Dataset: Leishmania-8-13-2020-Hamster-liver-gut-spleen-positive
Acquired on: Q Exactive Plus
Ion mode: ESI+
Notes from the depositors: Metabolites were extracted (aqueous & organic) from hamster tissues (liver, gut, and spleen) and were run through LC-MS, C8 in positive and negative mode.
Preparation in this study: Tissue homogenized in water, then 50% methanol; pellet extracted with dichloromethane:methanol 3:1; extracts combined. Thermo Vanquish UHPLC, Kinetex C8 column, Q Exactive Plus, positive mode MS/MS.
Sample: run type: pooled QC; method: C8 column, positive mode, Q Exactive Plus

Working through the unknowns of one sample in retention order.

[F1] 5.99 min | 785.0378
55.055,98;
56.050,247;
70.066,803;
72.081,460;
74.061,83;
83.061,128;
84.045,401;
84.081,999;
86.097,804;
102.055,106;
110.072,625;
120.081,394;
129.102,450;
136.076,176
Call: By mass alone: 136.076 C8H10NO+, 129.102 C6H13N2O+, 120.081 C8H10N+, 110.072 C5H8N3+, 102.055 C4H8NO2+, 86.097 C5H12N+, 84.081 C5H10N+, 84.045 C4H6NO+, 83.061 C4H7N2+, 74.061 C3H8NO+, 72.081 C4H10N+, 70.066 C4H8N+, 56.050 C3H6N+, 55.055 C4H7+. Commonly read as 136.076 (tyrosine immonium), 120.081 (phenylalanine immonium), 110.072 (histidine immonium), though other structures fit.

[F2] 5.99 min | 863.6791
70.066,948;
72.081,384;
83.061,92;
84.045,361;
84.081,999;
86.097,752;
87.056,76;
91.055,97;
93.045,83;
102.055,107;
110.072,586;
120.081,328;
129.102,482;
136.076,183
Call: By mass alone: 136.076 C8H10NO+, 129.102 C6H13N2O+, 120.081 C8H10N+, 110.072 C5H8N3+, 102.055 C4H8NO2+, 93.045 C5H5N2+, 91.055 C7H7+, 87.056 C3H7N2O+, 86.097 C5H12N+, 84.081 C5H10N+, 84.045 C4H6NO+, 83.061 C4H7N2+, 72.081 C4H10N+, 70.066 C4H8N+. Commonly read as 136.076 (tyrosine immonium), 120.081 (phenylalanine immonium), 110.072 (histidine immonium), though other structures fit.

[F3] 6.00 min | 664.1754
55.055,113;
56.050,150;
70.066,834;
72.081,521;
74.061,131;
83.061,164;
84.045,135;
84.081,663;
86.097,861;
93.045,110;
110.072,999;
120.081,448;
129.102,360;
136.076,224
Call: Candidate ion formulas, none certain: C32H30N3O13+ (score 0.10, explains 98%). By mass alone: 136.076 C8H10NO+, 120.081 C8H10N+, 110.072 C5H8N3+, 93.045 C5H5N2+, 86.097 C5H12N+, 84.081 C5H10N+, 84.045 C4H6NO+, 83.061 C4H7N2+, 74.061 C3H8NO+, 72.081 C4H10N+, 70.066 C4H8N+, 56.050 C3H6N+, 55.055 C4H7+. Commonly read as 136.076 (tyrosine immonium), 120.081 (phenylalanine immonium), 110.072 (histidine immonium), though other structures fit.

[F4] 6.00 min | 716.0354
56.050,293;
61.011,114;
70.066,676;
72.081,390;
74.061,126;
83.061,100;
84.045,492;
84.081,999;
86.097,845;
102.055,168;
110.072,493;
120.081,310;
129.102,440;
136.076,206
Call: By mass alone: 136.076 C8H10NO+, 129.102 C6H13N2O+, 120.081 C8H10N+, 110.072 C5H8N3+, 102.055 C4H8NO2+, 86.097 C5H12N+, 84.081 C5H10N+, 84.045 C4H6NO+, 83.061 C4H7N2+, 74.061 C3H8NO+, 72.081 C4H10N+, 70.066 C4H8N+, 56.050 C3H6N+. Commonly read as 136.076 (tyrosine immonium), 120.081 (phenylalanine immonium), 110.072 (histidine immonium), though other structures fit.

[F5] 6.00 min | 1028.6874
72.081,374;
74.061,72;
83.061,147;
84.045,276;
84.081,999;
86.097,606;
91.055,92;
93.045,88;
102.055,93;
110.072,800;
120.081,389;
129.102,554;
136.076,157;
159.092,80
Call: By mass alone: 159.092 C10H11N2+, 129.102 C6H13N2O+, 120.081 C8H10N+, 110.072 C5H8N3+, 102.055 C4H8NO2+, 93.045 C5H5N2+, 91.055 C7H7+, 86.097 C5H12N+, 84.081 C5H10N+, 84.045 C4H6NO+, 83.061 C4H7N2+, 74.061 C3H8NO+, 72.081 C4H10N+. Commonly read as 120.081 (phenylalanine immonium), 110.072 (histidine immonium), 86.097 (leucine or isoleucine immonium), though other structures fit.

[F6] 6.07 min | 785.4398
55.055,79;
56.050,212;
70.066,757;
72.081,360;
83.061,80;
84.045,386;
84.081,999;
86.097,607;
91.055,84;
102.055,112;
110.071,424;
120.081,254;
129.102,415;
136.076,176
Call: By mass alone: 136.076 C8H10NO+, 129.102 C6H13N2O+, 120.081 C8H10N+, 110.071 C5H8N3+, 102.055 C4H8NO2+, 91.055 C7H7+, 86.097 C5H12N+, 84.081 C5H10N+, 84.045 C4H6NO+, 83.061 C4H7N2+, 72.081 C4H10N+, 70.066 C4H8N+, 56.050 C3H6N+, 55.055 C4H7+. Commonly read as 136.076 (tyrosine immonium), 120.081 (phenylalanine immonium), 110.071 (histidine immonium), though other structures fit.

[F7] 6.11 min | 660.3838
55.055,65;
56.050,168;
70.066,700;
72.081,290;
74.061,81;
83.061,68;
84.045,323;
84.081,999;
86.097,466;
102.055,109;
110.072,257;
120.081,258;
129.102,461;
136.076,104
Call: Candidate ion formulas, none certain: C35H54N3O9+ (score 0.13, explains 100%). By mass alone: 129.102 C6H13N2O+, 120.081 C8H10N+, 110.072 C5H8N3+, 102.055 C4H8NO2+, 86.097 C5H12N+, 84.081 C5H10N+, 84.045 C4H6NO+, 83.061 C4H7N2+, 74.061 C3H8NO+, 72.081 C4H10N+, 70.066 C4H8N+, 56.050 C3H6N+, 55.055 C4H7+. Commonly read as 120.081 (phenylalanine immonium), 110.072 (histidine immonium), 86.097 (leucine or isoleucine immonium), though other structures fit.

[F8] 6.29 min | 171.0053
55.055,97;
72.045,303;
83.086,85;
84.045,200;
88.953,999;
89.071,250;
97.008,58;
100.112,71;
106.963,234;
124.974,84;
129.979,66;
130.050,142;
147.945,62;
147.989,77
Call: Unknown.
